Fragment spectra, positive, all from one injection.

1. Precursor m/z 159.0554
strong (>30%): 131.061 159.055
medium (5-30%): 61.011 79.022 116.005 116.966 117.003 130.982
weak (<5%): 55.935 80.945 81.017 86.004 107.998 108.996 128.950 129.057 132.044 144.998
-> Tentative composition C9H7N2O+. Elutes at 0.7 min.

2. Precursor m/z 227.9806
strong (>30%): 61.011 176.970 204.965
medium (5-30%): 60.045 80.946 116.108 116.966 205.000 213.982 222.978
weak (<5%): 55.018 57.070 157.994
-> Likely inorganic or metal-containing ion. Estimated probability 0.80. Elutes at 0.9 min.

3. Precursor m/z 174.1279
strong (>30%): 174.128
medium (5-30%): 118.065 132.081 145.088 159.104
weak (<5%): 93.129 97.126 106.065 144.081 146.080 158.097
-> [M+H]+ of C12H15N, probably 2,2,4-Trimethyl-1,2-dihydroquinoline, CC1=CC(C)(C)Nc2ccccc21. Estimated probability 0.88. Elutes at 3.2 min.
Peak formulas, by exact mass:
106.065 C7H8N+ loss of C5H8
118.065 C8H8N+ loss of C4H8
132.081 C9H10N+ loss of C3H6
144.081 C10H10N+ loss of C2H6
145.088 C10H11N+•
158.097 C11H12N+ loss of CH4
159.104 C11H13N+•
174.128 precursor
Chance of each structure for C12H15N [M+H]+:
2,2,4-Trimethyl-1,2-dihydroquinoline, CC1=CC(C)(C)Nc2ccccc21, p=0.88
something else, p=0.12

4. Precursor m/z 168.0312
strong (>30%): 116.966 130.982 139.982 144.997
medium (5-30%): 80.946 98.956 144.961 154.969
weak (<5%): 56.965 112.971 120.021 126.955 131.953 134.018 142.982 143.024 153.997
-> Likely inorganic or metal-containing ion. Estimated probability 0.65. Elutes at 4.2 min.

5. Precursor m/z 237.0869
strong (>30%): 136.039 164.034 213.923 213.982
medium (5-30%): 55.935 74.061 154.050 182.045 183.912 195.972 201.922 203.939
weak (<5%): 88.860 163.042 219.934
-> Tentative composition C11H13N2O4+. Estimated probability 0.76. Elutes at 4.2 min.
Peak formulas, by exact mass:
74.061 C3H8NO+
136.039 C7H6NO2+
154.050 C7H8NO3+ loss of C4H5NO
164.034 C8H6NO3+ loss of C3H7NO
182.045 C8H8NO4+ loss of C3H5N

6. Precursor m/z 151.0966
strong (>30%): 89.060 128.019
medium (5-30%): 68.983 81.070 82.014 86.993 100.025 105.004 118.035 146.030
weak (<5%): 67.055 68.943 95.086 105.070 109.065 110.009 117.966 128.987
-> [M+H]+ of C6H14O4, probably Triethylene glycol, OCCOCCOCCO. Likely class: Organooxygen compounds. Estimated probability 0.79. Elutes at 4.4 min.
Peak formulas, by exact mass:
89.060 C4H9O2+ (piece *CCOCCO)
Chance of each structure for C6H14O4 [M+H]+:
Triethylene glycol, OCCOCCOCCO, p=0.79
something else, p=0.21

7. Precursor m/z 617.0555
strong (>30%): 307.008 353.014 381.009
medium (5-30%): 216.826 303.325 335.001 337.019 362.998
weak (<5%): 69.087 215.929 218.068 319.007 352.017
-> Tentative formulas, best first: C16H22N2NaO22+ (score 0.12, explains 79%). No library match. Elutes at 5.6 min.

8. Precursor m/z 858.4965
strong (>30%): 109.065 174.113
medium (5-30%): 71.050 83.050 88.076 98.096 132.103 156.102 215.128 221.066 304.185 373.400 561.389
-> By mass alone: 174.113 C8H16NO3+, 156.102 C8H14NO2+, 109.065 C7H9O+, 98.096 C6H12N+, 88.076 C4H10NO+, 83.050 C5H7O+, 71.050 C4H7O+. Formula: undetermined. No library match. Elutes at 6.0 min.

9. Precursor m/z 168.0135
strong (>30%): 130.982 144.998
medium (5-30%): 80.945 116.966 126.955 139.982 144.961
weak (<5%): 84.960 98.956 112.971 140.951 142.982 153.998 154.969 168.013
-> Likely inorganic or metal-containing ion. Estimated probability 0.80. Elutes at 6.3 min.

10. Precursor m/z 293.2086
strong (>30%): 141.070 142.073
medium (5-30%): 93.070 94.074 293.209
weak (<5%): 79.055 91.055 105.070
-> Ion formula C21H26N+; adduct and structure open. Likely class: Naphthalenes. The selected precursor is its M+1 isotope peak. Estimated probability 0.97. Elutes at 6.7 min.

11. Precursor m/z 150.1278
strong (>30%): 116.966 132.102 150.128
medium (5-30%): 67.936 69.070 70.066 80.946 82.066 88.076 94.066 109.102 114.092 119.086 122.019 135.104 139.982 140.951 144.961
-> Tentative composition C10H16N+. This scan alone may not settle the call. Elutes at 6.7 min.

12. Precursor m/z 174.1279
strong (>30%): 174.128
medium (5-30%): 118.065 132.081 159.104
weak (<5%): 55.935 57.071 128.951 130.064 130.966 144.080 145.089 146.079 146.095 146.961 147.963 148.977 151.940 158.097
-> [M+H]+ of C12H15N, probably 2,2,4-Trimethyl-1,2-dihydroquinoline, CC1=CC(C)(C)Nc2ccccc21. Likely class: Quinolines and derivatives. Estimated probability 0.88. Elutes at 8.1 min.
Peak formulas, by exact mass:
57.071 C4H9+
118.065 C8H8N+ loss of C4H8
132.081 C9H10N+ loss of C3H6
144.080 C10H10N+ loss of C2H6
145.089 C10H11N+•
158.097 C11H12N+ loss of CH4
159.104 C11H13N+•
174.128 precursor
Chance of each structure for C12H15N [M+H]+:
2,2,4-Trimethyl-1,2-dihydroquinoline, CC1=CC(C)(C)Nc2ccccc21, p=0.88
something else, p=0.12

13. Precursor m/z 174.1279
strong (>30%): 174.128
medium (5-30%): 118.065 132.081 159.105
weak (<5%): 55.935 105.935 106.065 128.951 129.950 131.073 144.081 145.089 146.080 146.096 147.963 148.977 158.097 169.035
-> [M+H]+ of C12H15N, probably 2,2,4-Trimethyl-1,2-dihydroquinoline, CC1=CC(C)(C)Nc2ccccc21. Estimated probability 0.90. Elutes at 9.1 min.
Peak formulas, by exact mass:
106.065 C7H8N+ loss of C5H8
118.065 C8H8N+ loss of C4H8
132.081 C9H10N+ loss of C3H6
144.081 C10H10N+ loss of C2H6
145.089 C10H11N+•
146.096 C10H12N+ loss of C2H4
158.097 C11H12N+ loss of CH4
159.105 C11H13N+•
174.128 precursor
Chance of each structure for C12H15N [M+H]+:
2,2,4-Trimethyl-1,2-dihydroquinoline, CC1=CC(C)(C)Nc2ccccc21, p=0.90
something else, p=0.10

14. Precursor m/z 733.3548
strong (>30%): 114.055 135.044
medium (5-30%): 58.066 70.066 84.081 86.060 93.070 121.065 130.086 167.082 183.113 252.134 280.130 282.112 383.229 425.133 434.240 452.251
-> Tentative composition C38H49N6O9+. This ion alone may not settle the call. Estimated probability 0.73. Elutes at 9.3 min.
Peak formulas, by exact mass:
58.066 C3H8N+
70.066 C4H8N+
84.081 C5H10N+
86.060 C4H8NO+
93.070 C7H9+
114.055 C5H8NO2+
121.065 C8H9O+
130.086 C6H12NO2+
135.044 C8H7O2+
167.082 C8H11N2O2+
183.113 C9H15N2O2+
252.134 C12H18N3O3+
280.130 C13H18N3O4+
282.112 C17H16NO3+
425.133 C20H19N5O6+•
452.251 C21H34N5O6+

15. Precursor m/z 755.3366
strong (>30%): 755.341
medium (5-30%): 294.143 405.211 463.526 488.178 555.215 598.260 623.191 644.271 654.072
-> Ion C38H48N6NaO9+, likely [M+Na]+ of C38H48N6O9; structure open. Estimated probability 0.72. Elutes at 9.3 min.
Peak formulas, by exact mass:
294.143 C12H21N3NaO4+
598.260 C28H39N4NaO9+•
755.341 precursor

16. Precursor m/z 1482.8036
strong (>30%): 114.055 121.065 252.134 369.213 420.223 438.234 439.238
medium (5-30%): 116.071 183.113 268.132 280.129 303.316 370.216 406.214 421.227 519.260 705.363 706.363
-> By mass alone: 121.065 C8H9O+, 116.071 C5H10NO2+, 114.055 C5H8NO2+. Formula: undetermined. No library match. Elutes at 9.4 min.

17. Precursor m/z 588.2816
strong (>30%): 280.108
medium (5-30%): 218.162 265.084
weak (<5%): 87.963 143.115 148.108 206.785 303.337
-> Tentative composition C32H38N5O6+. Estimated probability 0.52. Elutes at 9.5 min.
Peak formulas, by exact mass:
265.084 C15H11N3O2+•
280.108 C16H14N3O2+

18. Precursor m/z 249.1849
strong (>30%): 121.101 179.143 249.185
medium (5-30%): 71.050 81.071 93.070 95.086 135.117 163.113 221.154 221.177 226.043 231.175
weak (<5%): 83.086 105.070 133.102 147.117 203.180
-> Ion C16H25O2+, likely [M+H]+ of C16H24O2; structure open. Estimated probability 0.90. Elutes at 9.5 min.
Peak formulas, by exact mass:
71.050 C4H7O+
81.071 C6H9+
83.086 C6H11+
93.070 C7H9+
95.086 C7H11+
105.070 C8H9+
121.101 C9H13+
133.102 C10H13+
135.117 C10H15+
147.117 C11H15+
163.113 C11H15O+ loss of C5H10O
179.143 C12H19O+ loss of C4H6O
203.180 C15H23+ loss of CH2O2
221.154 C14H21O2+ loss of C2H4
231.175 C16H23O+ loss of H2O
249.185 precursor

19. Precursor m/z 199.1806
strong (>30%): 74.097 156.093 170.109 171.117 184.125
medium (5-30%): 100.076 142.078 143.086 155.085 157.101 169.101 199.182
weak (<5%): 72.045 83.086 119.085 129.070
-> Tentative composition C11H23N2O+. Elutes at 9.8 min.

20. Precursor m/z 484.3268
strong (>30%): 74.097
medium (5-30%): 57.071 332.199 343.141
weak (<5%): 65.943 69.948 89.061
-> By mass alone: 74.097 C4H12N+. Tentative formulas, best first: C26H46NO7+ (score 0.23, explains 41%). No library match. Elutes at 9.9 min.

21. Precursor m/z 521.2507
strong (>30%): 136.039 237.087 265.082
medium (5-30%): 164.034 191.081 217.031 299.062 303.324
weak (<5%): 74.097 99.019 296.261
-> Tentatively Antimycin A3, CCCCC1C(=O)OC(C)C(NC(=O)c2cccc(NC=O)c2O)C(=O)OC(C)C1OC(=O)CC(C)C (C26H36N2O9, [M+H]+). Likely class: Benzene and substituted derivatives. Estimated probability 0.67. Elutes at 10.4 min.
Peak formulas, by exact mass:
74.097 C4H12N+
136.039 C7H6NO2+
164.034 C8H6NO3+
191.081 C10H11N2O2+
217.031 C3H9N2O9+
237.087 C11H13N2O4+
265.082 C12H13N2O5+
Chance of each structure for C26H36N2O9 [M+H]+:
Antimycin A3, CCCCC1C(=O)OC(C)C(NC(=O)c2cccc(NC=O)c2O)C(=O)OC(C)C1OC(=O)CC(C)C, p=0.67
Antimycin A3a 2'R-epimer, CCCCC1C(=O)OC(C)C(NC(=O)c2cccc(NC=O)c2O)C(=O)OC(C)C1OC(=O)C(C)CC, p=0.07
something else, p=0.26

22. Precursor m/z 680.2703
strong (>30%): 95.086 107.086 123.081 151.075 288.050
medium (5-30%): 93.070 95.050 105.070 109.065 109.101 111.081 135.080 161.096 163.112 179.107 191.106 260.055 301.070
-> Ion C36H42NO12+, likely [M+H]+ of C36H41NO12; structure open. Estimated probability 0.71. Elutes at 10.5 min.
Peak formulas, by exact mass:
93.070 C7H9+
95.050 C6H7O+
95.086 C7H11+
105.070 C8H9+
107.086 C8H11+
109.065 C7H9O+
109.101 C8H13+
111.081 C7H11O+
123.081 C8H11O+
135.080 C9H11O+
151.075 C9H11O2+
161.096 C11H13O+
163.112 C11H15O+
179.107 C11H15O2+
191.106 C12H15O2+
260.055 C13H10NO5+
288.050 C14H10NO6+

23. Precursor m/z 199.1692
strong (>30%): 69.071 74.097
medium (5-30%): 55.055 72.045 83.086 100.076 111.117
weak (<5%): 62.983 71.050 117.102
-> Ion formula C12H23O2+; adduct and structure open. Some main peaks are unassigned, so the spectrum may be mixed. Elutes at 10.5 min.

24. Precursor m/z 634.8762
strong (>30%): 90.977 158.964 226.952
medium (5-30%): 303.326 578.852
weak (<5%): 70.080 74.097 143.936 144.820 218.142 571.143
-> Likely inorganic or metal-containing ion. Estimated probability 0.80. Elutes at 10.6 min.

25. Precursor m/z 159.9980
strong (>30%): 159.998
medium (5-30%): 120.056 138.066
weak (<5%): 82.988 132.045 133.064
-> Formula: undetermined. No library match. Elutes at 11.5 min.

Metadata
Instrument: Q Exactive HF
Preparation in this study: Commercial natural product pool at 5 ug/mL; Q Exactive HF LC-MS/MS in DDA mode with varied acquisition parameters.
Method: DDA, Top 10
Material: commercial natural products pool
Dose: 5 ug/mL
Data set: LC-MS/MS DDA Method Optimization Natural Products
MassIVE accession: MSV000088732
